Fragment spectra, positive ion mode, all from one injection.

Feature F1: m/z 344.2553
1. (185.166, 100) "C10H21N2O+"
2. (86.097, 58) "C5H12N+"
3. (213.161, 57) "C11H21N2O2+"
4. (231.173, 14) "C14H21N3+•"
5. (186.169, 10)
6. (132.103, 9) "C6H14NO2+"
7. (214.164, 6)
8. (245.188, 3)
9. (199.183, 3)
10. (183.112, 3)
11. (87.101, 2)
12. (227.177, 2)
13. (183.150, 2)
14. (211.145, 2)
Assignment: [M+H]+ of C17H33N3O4; a weak lead is Ile-Val-Leu, CCC(C)C(N)C(=O)NC(C(=O)NC(CC(C)C)C(=O)O)C(C)C or something close to it. Estimated probability 0.51. Retention time: 2.7 min.

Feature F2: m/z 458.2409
1. (229.156, 100) "C11H21N2O3+"
2. (155.082, 64) "C7H11N2O2+"
3. (86.097, 62) "C5H12N+"
4. (127.087, 44) "C6H11N2O+"
5. (254.150, 36) "C12H20N3O3+"
6. (360.193, 36) "C19H26N3O4+ loss of C4H6N2O"
7. (120.081, 34) "C8H10N+"
8. (197.129, 31) "C10H17N2O2+"
9. (169.134, 25) "C9H17N2O+"
10. (263.141, 23) "C17H17N3+•"
11. (458.241, 23) "precursor"
12. (200.141, 22) "C9H18N3O2+"
13. (302.150, 21) "C16H20N3O3+"
14. (228.134, 21) "C10H18N3O3+"
15. (226.155, 19) "C11H20N3O2+"
16. (213.125, 18) "C10H17N2O3+"
17. (245.130, 14) "C14H17N2O2+"
18. (84.081, 14) "C5H10N+"
Assignment: Likely formula C23H31N5O5 ([M+H]+, ion C23H32N5O5+). Estimated probability 0.71. Retention time: 2.6 min.

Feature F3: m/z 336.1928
1. (120.081, 100) "C8H10N+"
2. (177.104, 48)
3. (143.119, 45)
4. (136.063, 44) "C7H8N2O+•"
5. (86.097, 42) "C5H12N+"
6. (204.125, 31) "C12H16N2O+•"
7. (166.088, 18)
8. (148.063, 17) "C8H8N2O+•"
9. (205.098, 13) "C11H13N2O2+"
10. (171.114, 12) "C8H15N2O2+"
11. (178.107, 6)
12. (144.083, 5)
13. (121.085, 5)
14. (132.104, 5)
15. (205.130, 4)
16. (119.036, 4)
17. (84.082, 3)
18. (279.174, 3)
Assignment: Likely formula C17H25N3O4 ([M+H]+, ion C17H26N3O4+). This scan alone may not settle the call. Estimated probability 0.88. Retention time: 2.7 min.
Structure candidates for C17H25N3O4 [M+H]+, most likely first: Gly-Leu-Phe, CC(C)CC(NC(=O)CN)C(=O)NC(Cc1ccccc1)C(=O)O: 16% | Gly-Ile-Phe, CCC(C)C(NC(=O)CN)C(=O)NC(Cc1ccccc1)C(=O)O: 5% | Leu-Gly-Phe, CC(C)CC(N)C(=O)NCC(=O)NC(Cc1ccccc1)C(=O)O: 3% | not listed: 76%

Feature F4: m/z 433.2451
1. (263.140, 100) "C14H19N2O3+"
2. (320.161, 40) "C16H22N3O4+"
3. (86.097, 35) "C5H12N+"
4. (120.081, 34) "C8H10N+"
5. (127.087, 29) "C6H11N2O+"
6. (155.083, 21)
7. (264.143, 14)
8. (433.247, 12) "precursor"
9. (130.066, 8) "C9H8N+"
10. (166.087, 7) "C9H12NO2+"
11. (159.092, 7) "C10H11N2+"
12. (321.165, 7)
13. (170.061, 6) "C11H8NO+"
14. (173.131, 6)
15. (132.081, 6) "C9H10N+"
16. (110.072, 5) "C5H8N3+"
17. (271.061, 5)
18. (143.119, 5) "C7H15N2O+"
Assignment: Likely formula C22H32N4O5 ([M+H]+, ion C22H33N4O5+). This scan alone may not settle the call. Estimated probability 0.73. Retention time: 2.7 min.

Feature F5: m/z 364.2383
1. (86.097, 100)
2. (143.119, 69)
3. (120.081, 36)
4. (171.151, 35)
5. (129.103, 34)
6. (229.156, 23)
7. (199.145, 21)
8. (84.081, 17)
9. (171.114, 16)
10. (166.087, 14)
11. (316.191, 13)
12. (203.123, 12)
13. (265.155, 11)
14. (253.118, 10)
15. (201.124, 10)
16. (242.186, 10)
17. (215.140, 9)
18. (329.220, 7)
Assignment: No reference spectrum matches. Formula: undetermined. Low-mass fragments fit 171.151 C9H19N2O+, 143.119 C7H15N2O+, 129.103 C6H13N2O+, 120.081 C8H10N+, 86.097 C5H12N+, 84.081 C5H10N+. Often a marker: 120.081 (phenylalanine immonium), 86.097 (leucine or isoleucine immonium), 84.081 (lysine or pipecolate immonium); isomers are possible. Retention time: 2.6 min.

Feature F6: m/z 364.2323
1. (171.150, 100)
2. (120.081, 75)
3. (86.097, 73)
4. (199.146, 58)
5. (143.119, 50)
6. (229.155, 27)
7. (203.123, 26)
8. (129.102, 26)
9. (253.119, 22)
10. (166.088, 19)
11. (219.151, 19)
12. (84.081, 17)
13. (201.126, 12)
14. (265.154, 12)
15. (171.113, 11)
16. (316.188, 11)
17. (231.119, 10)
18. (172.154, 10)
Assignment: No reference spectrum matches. Formula: undetermined. Low-mass fragments fit 171.150 C9H19N2O+, 143.119 C7H15N2O+, 120.081 C8H10N+, 86.097 C5H12N+, 84.081 C5H10N+. Often a marker: 120.081 (phenylalanine immonium), 86.097 (leucine or isoleucine immonium), 84.081 (lysine or pipecolate immonium); isomers are possible. Retention time: 2.6 min.

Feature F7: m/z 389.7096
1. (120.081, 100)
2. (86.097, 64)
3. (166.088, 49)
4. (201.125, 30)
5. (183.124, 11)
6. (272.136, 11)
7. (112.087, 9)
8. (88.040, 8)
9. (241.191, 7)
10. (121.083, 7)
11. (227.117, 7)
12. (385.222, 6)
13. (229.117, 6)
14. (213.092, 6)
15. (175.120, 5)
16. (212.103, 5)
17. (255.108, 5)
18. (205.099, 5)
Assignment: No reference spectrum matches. Formula: undetermined. Low-mass fragments fit 166.088 C9H12NO2+, 120.081 C8H10N+, 88.040 C3H6NO2+, 86.097 C5H12N+. Often a marker: 120.081 (phenylalanine immonium), 86.097 (leucine or isoleucine immonium); isomers are possible. Retention time: 2.7 min.

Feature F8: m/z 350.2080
1. (157.135, 100) "C8H17N2O+"
2. (86.096, 78) "C5H12N+"
3. (120.081, 55) "C8H10N+"
4. (185.130, 52) "C9H17N2O2+"
5. (166.087, 31) "C9H12NO2+"
6. (279.171, 9) "C15H23N2O3+ loss of C3H5NO"
7. (191.119, 9) "C11H15N2O+"
8. (158.138, 8)
9. (188.071, 6) "C11H10NO2+"
10. (219.114, 5) "C12H15N2O2+"
11. (103.054, 4) "C8H7+"
12. (121.084, 4)
13. (186.131, 4)
14. (205.099, 3)
15. (280.177, 3)
16. (146.060, 3)
17. (110.072, 3)
18. (203.139, 3)
Assignment: [M+H]+ of C18H27N3O4; a weak lead is Ala-Leu-Phe, CC(C)CC(NC(=O)C(C)N)C(=O)NC(Cc1ccccc1)C(=O)O or something close to it. Class: Polypeptides. Estimated probability 0.53. Retention time: 2.7 min.
Structure candidates for C18H27N3O4 [M+H]+, most likely first: Ala-Leu-Phe, CC(C)CC(NC(=O)C(C)N)C(=O)NC(Cc1ccccc1)C(=O)O: 40% | Ala-Ile-Phe, CCC(C)C(NC(=O)C(C)N)C(=O)NC(Cc1ccccc1)C(=O)O: 4% | Ala-Phe-Leu, CC(C)CC(NC(=O)C(Cc1ccccc1)NC(=O)C(C)N)C(=O)O: 3% | not listed: 53%

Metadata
Species: Eggerthella lenta
Mass spectrometer: maXis
Preparation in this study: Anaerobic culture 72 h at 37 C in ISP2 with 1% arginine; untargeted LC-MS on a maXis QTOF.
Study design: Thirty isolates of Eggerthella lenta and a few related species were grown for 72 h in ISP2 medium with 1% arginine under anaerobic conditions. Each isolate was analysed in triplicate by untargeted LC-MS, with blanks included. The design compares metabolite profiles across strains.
Medium: ISP2 with 1% arginine
Method: maXis
Time: 72 h
Setting: anaerobic, 37 C
Strain: DSM15644
Project: UCSF E lenta cultures of 30 isolates
